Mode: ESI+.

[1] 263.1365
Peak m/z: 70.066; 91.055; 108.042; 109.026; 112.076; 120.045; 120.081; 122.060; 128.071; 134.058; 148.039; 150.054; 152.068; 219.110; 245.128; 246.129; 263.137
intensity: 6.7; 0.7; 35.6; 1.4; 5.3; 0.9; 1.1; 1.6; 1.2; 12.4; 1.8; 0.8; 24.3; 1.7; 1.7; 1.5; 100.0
assignment: C4H8N+; -; C4H7NNaO+; -; C6H10NO+; -; -; C7H8NO+; -; C6H9NNaO+; -; -; C6H11NNaO2+; C10H16N2NaO2+ loss of C2H4O; -; -; C12H20N2NaO3+ (precursor)
Call: Ion formula probably C12H20N2NaO3+. Confidence 0.70. RT 8.6 min.
Possible structures for C12H20N2O3 [M+Na]+ (probability): 1-[1-[1-(2-oxopyrrolidin-1-yl)ethoxy]ethyl]pyrrolidin-2-one, CC(OC(C)N1CCCC1=O)N1CCCC1=O (0.28) | C=C(C)C(=O)NC(C)OC(C)NC(=O)C(=C)C (0.07) | not listed (0.65)

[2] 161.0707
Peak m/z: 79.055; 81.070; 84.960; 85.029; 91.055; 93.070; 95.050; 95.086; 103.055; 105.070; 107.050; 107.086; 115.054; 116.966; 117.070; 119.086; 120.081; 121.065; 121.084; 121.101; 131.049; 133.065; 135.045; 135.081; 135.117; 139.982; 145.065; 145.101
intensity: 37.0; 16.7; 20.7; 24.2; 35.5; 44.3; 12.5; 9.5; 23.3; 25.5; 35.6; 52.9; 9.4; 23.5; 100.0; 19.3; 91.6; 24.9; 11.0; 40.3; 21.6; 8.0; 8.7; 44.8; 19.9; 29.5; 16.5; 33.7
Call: Ion formula probably C9H9N2O+. Some main peaks are unassigned, so the spectrum may be mixed. RT 8.8 min.

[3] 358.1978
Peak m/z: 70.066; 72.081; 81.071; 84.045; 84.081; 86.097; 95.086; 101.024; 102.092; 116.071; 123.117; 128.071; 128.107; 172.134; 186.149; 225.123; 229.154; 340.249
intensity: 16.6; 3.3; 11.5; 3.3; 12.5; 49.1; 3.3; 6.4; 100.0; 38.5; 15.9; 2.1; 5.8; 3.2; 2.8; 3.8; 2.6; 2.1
assignment: C4H8N+; -; C6H9+; -; C5H10N+; C5H12N+; -; C4H5O3+; C5H12NO+; C5H10NO2+; C9H15+; -; C7H14NO+; -; -; -; -; -
Call: Ion C16H28N3O6+, likely [M+H]+ of C16H27N3O6; structure open. Confidence 0.81. RT 8.5 min.

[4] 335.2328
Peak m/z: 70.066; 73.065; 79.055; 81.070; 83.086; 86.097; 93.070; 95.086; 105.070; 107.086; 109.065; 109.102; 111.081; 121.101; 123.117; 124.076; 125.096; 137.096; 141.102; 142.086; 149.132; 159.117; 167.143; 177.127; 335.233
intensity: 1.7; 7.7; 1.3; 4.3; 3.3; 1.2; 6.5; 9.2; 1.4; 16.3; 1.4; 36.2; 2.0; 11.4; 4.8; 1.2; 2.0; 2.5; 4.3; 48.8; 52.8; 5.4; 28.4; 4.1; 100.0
assignment: -; C4H9O+; -; C6H9+; C6H11+; -; C7H9+; C7H11+; -; C8H11+; -; C8H13+; -; C9H13+; C9H15+; -; -; C9H13O+; C7H13N2O+; C7H12NO2+; C11H17+; C12H15+; C11H19O+; C12H17O+; C19H31N2O3+ (precursor)
Call: Ion C19H31N2O3+, likely [M+H]+ of C19H30N2O3; structure open. Confidence 0.79. RT 8.5 min.

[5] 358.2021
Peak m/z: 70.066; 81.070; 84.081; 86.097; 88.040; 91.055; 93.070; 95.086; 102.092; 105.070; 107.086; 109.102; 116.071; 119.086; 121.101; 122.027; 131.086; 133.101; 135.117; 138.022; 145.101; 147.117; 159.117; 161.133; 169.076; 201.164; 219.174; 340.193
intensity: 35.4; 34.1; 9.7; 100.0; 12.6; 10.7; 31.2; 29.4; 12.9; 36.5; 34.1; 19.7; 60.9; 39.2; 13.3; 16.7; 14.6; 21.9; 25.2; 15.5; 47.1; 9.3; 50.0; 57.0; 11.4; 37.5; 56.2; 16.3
assignment: C4H8N+; C6H9+; C5H10N+; C5H12N+; C3H6NO2+; C7H7+; C7H9+; C7H11+; C5H12NO+; C8H9+; C8H11+; C8H13+; C5H10NO2+; C9H11+; C9H13+; -; C10H11+; C10H13+; C10H15+; -; C11H13+; C11H15+; C12H15+; C12H17+; -; C15H21+; C15H23O+; -
Call: Ion formula probably C21H28NO4+. Confidence 0.86. RT 8.6 min.

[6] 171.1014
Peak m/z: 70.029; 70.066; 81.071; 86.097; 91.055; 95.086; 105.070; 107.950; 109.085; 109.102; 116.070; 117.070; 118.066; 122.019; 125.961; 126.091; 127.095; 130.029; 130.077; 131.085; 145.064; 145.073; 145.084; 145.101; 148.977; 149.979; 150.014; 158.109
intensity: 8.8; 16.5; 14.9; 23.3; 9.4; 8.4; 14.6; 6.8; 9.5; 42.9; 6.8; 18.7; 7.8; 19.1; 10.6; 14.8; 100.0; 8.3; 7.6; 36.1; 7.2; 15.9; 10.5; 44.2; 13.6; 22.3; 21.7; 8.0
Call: Mass differences fit 3 H2O to 117.070. Small ions: 126.091 C7H12NO+, 116.070 C5H10NO2+, 109.102 C8H13+, 105.070 C8H9+, 95.086 C7H11+, 81.071 C6H9+. RT 8.8 min.

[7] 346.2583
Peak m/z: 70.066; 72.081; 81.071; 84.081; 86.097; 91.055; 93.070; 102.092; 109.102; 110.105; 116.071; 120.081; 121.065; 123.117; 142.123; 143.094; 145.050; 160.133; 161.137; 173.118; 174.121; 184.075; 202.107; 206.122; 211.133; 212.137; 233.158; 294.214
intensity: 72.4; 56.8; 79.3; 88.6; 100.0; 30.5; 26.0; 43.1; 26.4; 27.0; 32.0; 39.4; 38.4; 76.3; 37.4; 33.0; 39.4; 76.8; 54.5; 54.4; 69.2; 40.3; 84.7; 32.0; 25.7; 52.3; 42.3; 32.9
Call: Candidate ion formulas, none certain: C18H36NO5+ 0.58. Under C18H36NO5+: peaks explained: 202.107 C9H16NO4+, 173.118 C9H17O3+, 160.133 C8H18NO2+, 145.050 C6H9O4+, 142.123 C8H16NO+, 123.117 C9H15+, 121.065 C8H9O+, 120.081 C8H10N+, 116.071 C5H10NO2+, 109.102 C8H13+, 102.092 C5H12NO+, 93.070 C7H9+, 91.055 C7H7+, 86.097 C5H12N+, 84.081 C5H10N+, 81.071 C6H9+, 72.081 C4H10N+, 70.066 C4H8N+. RT 8.6 min.

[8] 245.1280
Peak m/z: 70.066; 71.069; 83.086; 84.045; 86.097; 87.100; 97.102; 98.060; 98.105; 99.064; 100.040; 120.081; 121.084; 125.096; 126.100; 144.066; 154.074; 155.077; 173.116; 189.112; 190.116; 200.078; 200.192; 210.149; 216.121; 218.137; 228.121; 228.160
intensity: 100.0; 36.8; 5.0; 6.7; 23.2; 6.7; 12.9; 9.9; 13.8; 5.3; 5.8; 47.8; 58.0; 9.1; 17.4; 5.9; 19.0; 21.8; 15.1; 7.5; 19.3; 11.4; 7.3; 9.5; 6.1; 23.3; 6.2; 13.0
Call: [M+H]+ of C14H16N2O2; probably cyclo(L-Phe-D-Pro), O=C1NC(Cc2ccccc2)C(=O)N2CCCC12 or a near isomer. Some main peaks are unassigned, so the spectrum may be mixed. RT 8.8 min.

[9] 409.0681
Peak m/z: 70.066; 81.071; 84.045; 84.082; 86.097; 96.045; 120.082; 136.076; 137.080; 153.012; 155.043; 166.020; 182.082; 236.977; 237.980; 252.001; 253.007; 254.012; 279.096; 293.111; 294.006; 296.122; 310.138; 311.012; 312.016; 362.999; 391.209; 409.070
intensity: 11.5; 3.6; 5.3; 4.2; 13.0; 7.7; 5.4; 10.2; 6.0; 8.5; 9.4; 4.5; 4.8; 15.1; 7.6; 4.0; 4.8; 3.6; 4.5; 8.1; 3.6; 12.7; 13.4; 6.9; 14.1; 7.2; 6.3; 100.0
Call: Small ions: 136.076 C8H10NO+, 120.082 C8H10N+, 96.045 C5H6NO+, 86.097 C5H12N+, 84.045 C4H6NO+. RT 8.8 min.

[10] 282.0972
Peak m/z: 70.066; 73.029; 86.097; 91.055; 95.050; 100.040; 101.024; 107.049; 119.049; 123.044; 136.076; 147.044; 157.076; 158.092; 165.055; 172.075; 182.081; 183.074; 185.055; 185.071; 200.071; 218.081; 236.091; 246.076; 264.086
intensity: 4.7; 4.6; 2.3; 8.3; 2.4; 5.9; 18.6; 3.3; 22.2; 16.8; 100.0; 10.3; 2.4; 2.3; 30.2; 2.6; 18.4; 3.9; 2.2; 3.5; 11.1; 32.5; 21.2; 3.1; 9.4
assignment: C4H8N+; C3H5O2+; -; C7H7+ benzyl/tropylium; -; C4H6NO2+; C4H5O3+ (piece *C(=O)CCC(=O)O); -; C8H7O+; C7H7O2+; C8H10NO+ tyrosine immonium; C9H7O2+; -; -; C9H9O3+ (piece *C(Cc1ccc(O)cc1)C(=O)O); -; C9H12NO3+ (piece *NC(Cc1ccc(O)cc1)C(=O)O); -; -; -; C12H10NO2+ loss of CH6O4; C12H12NO3+ loss of CH2O2 + H2O; C12H14NO4+ loss of CH2O2; -; C13H14NO5+ loss of H2O
Call: [M+H]+ of C13H15NO6, probably O=C(O)CCC(=O)NC(Cc1ccc(O)cc1)C(=O)O. Likely class: Carboxylic acids and derivatives. Confidence 0.74. RT 8.6 min.
Possible structures for C13H15NO6 [M+H]+ (probability): O=C(O)CCC(=O)NC(Cc1ccc(O)cc1)C(=O)O (0.74) | not listed (0.26)

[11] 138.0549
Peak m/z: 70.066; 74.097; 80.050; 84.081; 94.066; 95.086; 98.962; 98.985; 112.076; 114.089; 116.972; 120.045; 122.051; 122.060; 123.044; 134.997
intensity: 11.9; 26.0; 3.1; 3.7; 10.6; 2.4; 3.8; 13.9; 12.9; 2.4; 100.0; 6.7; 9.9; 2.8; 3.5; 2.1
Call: Composition C7H8NO2+; not identified further. Some main peaks are unassigned, so the spectrum may be mixed. RT 8.7 min.

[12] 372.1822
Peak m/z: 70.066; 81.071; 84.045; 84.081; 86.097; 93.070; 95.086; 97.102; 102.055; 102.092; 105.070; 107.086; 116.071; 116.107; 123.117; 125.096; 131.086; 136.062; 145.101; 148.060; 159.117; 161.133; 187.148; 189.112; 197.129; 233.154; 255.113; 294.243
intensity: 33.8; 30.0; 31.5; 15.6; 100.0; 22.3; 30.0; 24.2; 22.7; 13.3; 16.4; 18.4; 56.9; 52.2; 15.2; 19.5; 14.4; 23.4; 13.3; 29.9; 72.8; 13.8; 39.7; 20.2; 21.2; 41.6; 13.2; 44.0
assignment: C4H8N+; C6H9+; C4H6NO+; C5H10N+; C5H12N+; C7H9+; C7H11+; C7H13+; C4H8NO2+; C5H12NO+; C8H9+; C8H11+; C5H10NO2+; C6H14NO+; C9H15+; C8H13O+; C10H11+; -; C11H13+; C5H10NO4+; C12H15+; C12H17+; C14H19+; C9H17O4+; -; C15H21O2+; -; -
Call: Ion formula probably C21H26NO5+. A better scan would help confirm this. Confidence 0.68. RT 8.8 min.

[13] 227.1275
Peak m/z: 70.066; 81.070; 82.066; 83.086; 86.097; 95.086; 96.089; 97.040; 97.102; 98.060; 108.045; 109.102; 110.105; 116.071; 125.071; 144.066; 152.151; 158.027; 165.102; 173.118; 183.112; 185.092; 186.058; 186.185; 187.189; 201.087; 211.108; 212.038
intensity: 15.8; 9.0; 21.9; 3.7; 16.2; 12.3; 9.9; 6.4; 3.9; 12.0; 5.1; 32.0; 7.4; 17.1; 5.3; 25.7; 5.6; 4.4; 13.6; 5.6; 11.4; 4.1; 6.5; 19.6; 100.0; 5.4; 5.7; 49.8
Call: Mass differences fit C5H8O4 to 95.086. Small ions: 173.118 C9H17O3+, 165.102 C9H13N2O+, 109.102 C8H13+, 95.086 C7H11+, 86.097 C5H12N+, 82.066 C5H8N+, 81.070 C6H9+, 70.066 C4H8N+. RT 8.8 min.

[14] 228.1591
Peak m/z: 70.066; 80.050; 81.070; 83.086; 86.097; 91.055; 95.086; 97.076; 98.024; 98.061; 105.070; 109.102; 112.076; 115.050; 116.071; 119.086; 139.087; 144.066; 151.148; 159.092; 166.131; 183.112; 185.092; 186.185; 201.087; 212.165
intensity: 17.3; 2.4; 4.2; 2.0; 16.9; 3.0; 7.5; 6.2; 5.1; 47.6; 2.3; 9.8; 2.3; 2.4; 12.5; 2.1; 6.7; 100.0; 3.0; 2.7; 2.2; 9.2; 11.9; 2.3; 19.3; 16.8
assignment: C4H8N+; -; C6H9+; -; C5H12N+; -; C7H11+; -; C4H4NO2+; C5H8NO+; -; C8H13+; -; -; C5H10NO2+; -; -; C6H10NO3+ loss of C6H12; -; -; -; -; -; -; -; -
Call: Ion formula probably C12H22NO3+. Confidence 0.86. RT 8.7 min.

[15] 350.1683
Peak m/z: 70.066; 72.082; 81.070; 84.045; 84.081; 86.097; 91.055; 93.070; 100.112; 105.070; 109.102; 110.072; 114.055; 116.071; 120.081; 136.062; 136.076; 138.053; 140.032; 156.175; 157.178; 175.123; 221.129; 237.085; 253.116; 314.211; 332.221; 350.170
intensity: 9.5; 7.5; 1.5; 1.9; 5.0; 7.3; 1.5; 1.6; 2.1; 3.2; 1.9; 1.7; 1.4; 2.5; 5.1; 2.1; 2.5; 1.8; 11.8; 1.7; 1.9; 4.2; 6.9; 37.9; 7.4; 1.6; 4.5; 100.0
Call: Small ions: 136.076 C8H10NO+, 136.062 C5H6N5+, 120.081 C8H10N+, 116.071 C5H10NO2+, 109.102 C8H13+, 105.070 C8H9+, 100.112 C6H14N+, 86.097 C5H12N+, 84.081 C5H10N+, 72.082 C4H10N+, 70.066 C4H8N+. RT 8.7 min.

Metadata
Study design: Streptomyces clavuligerus wild type and strains overexpressing frr, rpsL or rpsL variants (K88E, L90K, R94G) were grown on solid media and extracted with methanol or ethyl acetate. Untargeted LC-MS/MS and molecular networking were used to find specialized metabolites, including ones from silent gene clusters.
Run type: blank
Project: Streptomyces clavuligerus Lab
Tags: Specialized metabolites
